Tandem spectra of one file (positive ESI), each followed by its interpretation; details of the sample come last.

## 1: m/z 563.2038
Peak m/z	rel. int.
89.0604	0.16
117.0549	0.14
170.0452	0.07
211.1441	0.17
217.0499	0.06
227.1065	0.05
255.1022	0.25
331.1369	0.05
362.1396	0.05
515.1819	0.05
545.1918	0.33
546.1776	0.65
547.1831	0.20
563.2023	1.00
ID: Low-mass fragments fit 117.0549 C5H9O3+, 89.0604 C4H9O2+. Formula candidates: C30H31N2O9+ (90% of fragment height). RT = 3.4 min

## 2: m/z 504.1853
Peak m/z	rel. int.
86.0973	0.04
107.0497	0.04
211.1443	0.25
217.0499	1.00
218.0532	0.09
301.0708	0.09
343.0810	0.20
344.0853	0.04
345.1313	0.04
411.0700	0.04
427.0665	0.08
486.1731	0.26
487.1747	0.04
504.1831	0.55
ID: Formula candidates: C17H34N3O12S+ (80% of fragment height). RT = 3.4 min

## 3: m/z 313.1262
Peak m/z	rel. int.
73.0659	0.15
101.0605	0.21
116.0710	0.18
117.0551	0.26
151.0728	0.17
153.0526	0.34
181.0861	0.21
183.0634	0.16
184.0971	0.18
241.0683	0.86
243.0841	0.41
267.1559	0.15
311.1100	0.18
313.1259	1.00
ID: Losses from the precursor: C6H10O5 to 151.0728. Low-mass fragments fit 117.0551 C5H9O3+, 116.0710 C5H10NO2+, 101.0605 C5H9O2+. RT = 3.4 min

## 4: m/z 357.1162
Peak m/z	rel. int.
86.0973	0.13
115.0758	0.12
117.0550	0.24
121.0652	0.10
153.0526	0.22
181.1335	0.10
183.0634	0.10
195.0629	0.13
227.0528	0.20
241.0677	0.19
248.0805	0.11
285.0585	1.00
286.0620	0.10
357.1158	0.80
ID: Low-mass fragments fit 121.0652 C8H9O+, 117.0550 C5H9O3+, 115.0758 C6H11O2+, 86.0973 C5H12N+. RT = 3.4 min

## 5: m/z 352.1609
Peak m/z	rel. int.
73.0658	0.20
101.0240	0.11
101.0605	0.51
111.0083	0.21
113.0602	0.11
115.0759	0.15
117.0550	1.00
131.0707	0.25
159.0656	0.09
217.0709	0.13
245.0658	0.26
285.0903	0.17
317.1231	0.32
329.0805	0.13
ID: Low-mass fragments fit 131.0707 C6H11O3+, 117.0550 C5H9O3+, 115.0759 C6H11O2+, 113.0602 C6H9O2+, 111.0083 C5H3O3+, 101.0605 C5H9O2+, 101.0240 C4H5O3+, 73.0658 C4H9O+. RT = 3.4 min

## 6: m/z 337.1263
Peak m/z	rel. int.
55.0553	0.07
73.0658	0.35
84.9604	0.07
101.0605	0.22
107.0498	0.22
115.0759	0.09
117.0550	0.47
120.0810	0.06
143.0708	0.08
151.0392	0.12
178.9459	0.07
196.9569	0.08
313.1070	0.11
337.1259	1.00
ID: Low-mass fragments fit 143.0708 C7H11O3+, 120.0810 C8H10N+, 117.0550 C5H9O3+, 115.0759 C6H11O2+, 107.0498 C7H7O+, 101.0605 C5H9O2+, 73.0658 C4H9O+. RT = 3.4 min

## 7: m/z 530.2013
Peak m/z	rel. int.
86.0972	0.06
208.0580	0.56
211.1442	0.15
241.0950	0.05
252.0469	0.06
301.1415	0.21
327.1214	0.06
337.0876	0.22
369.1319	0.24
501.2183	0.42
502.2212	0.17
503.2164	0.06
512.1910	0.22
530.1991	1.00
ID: Low-mass fragments fit 86.0972 C5H12N+. RT = 3.4 min

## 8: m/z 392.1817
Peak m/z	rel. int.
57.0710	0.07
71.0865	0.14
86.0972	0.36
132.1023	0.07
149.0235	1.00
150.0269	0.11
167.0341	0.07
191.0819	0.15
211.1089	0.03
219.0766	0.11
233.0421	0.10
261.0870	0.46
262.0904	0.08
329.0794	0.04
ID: Likely formula C19H25N3O6 ([M+H]+, ion C19H26N3O6+). Confidence 0.87. RT = 3.4 min.
Peak assignments: 57.0710 C4H9+; 71.0865 C5H11+; 86.0972 C5H12N+; 132.1023 C6H14NO2+; 149.0235 C8H5O3+; 167.0341 C8H7O4+; 191.0819 C10H11N2O2+; 219.0766 C11H11N2O3+; 261.0870 C13H13N2O4+

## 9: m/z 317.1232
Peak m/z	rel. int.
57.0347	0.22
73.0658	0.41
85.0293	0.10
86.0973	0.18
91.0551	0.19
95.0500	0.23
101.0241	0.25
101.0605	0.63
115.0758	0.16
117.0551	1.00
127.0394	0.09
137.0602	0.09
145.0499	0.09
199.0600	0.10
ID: Low-mass fragments fit 127.0394 C6H7O3+, 117.0551 C5H9O3+, 115.0758 C6H11O2+, 101.0605 C5H9O2+, 101.0241 C4H5O3+, 95.0500 C6H7O+, 91.0551 C7H7+, 86.0973 C5H12N+, 85.0293 C4H5O2+, 73.0658 C4H9O+. RT = 3.5 min

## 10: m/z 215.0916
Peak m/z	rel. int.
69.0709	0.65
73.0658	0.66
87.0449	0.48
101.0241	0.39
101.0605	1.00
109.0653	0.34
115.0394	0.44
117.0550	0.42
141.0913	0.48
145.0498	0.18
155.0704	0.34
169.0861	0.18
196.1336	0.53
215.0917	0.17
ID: Losses from the precursor: CH2O2 to 169.0861, C2H4O2 to 155.0704, C2H2O3 to 141.0913. Low-mass fragments fit 117.0550 C5H9O3+, 115.0394 C5H7O3+, 109.0653 C7H9O+, 101.0605 C5H9O2+, 101.0241 C4H5O3+, 87.0449 C4H7O2+, 73.0658 C4H9O+. RT = 3.5 min

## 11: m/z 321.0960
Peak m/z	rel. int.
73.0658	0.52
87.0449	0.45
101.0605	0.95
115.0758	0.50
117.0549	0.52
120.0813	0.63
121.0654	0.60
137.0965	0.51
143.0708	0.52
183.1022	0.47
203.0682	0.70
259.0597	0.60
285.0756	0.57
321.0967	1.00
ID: Losses from the precursor: 2 H2O to 285.0756. Low-mass fragments fit 143.0708 C7H11O3+, 137.0965 C9H13O+, 121.0654 C8H9O+, 120.0813 C8H10N+, 117.0549 C5H9O3+, 115.0758 C6H11O2+, 101.0605 C5H9O2+, 87.0449 C4H7O2+, 73.0658 C4H9O+. Formula candidates: C10H18N4O6P+ (92% of fragment height). RT = 3.5 min

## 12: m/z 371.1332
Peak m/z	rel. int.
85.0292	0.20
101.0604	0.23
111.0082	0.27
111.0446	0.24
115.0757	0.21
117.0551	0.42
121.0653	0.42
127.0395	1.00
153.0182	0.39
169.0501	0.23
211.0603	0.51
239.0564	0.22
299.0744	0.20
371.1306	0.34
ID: Likely formula C17H22O9 ([M+H]+, ion C17H23O9+). Confidence 0.83. RT = 3.5 min.
Peak assignments: 85.0292 C4H5O2+; 101.0604 C5H9O2+; 111.0082 C5H3O3+; 111.0446 C6H7O2+; 115.0757 C6H11O2+; 117.0551 C5H9O3+; 121.0653 C8H9O+; 127.0395 C6H7O3+; 153.0182 C7H5O4+; 169.0501 C8H9O4+; 211.0603 C10H11O5+; 239.0564 C11H11O6+

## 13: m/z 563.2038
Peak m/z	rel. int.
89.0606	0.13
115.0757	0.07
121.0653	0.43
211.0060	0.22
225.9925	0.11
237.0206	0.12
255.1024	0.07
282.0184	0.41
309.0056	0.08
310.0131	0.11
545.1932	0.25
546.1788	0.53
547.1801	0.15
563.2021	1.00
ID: Losses from the precursor: NH3 to 546.1788. Low-mass fragments fit 121.0653 C8H9O+, 115.0757 C6H11O2+, 89.0606 C4H9O2+. Formula candidates: C25H36N2NaO9S+ (94% of fragment height). RT = 3.6 min

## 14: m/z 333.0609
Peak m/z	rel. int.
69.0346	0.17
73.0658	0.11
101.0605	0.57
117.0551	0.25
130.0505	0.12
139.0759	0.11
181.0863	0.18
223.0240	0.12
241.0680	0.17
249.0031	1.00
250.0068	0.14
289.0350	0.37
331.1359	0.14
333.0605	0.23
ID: Low-mass fragments fit 130.0505 C5H8NO3+, 117.0551 C5H9O3+, 101.0605 C5H9O2+, 73.0658 C4H9O+. RT = 3.6 min

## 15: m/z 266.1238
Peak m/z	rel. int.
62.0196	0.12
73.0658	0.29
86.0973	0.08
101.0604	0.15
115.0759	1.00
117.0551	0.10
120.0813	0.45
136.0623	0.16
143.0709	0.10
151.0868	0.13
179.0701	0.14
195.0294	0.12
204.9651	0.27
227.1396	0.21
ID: Low-mass fragments fit 143.0709 C7H11O3+, 136.0623 C5H6N5+, 117.0551 C5H9O3+, 115.0759 C6H11O2+, 101.0604 C5H9O2+, 86.0973 C5H12N+. Formula candidates: C10H20NO7+ (41% of fragment height). RT = 3.6 min

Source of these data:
Organism: Fusarium fujikuroi
Mass spectrometer: Q Exactive
Study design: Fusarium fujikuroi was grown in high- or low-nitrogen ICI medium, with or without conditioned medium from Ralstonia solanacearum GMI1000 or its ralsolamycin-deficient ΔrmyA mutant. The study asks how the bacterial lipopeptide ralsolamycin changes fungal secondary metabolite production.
Sample metadata: material: culture extract; treatment: conditioned medium of R. solanacearum ΔrmyA mutant (no ralsolamycin); medium: low-nitrogen ICI medium (6 mM NH4NO3)
Title: Fusarium
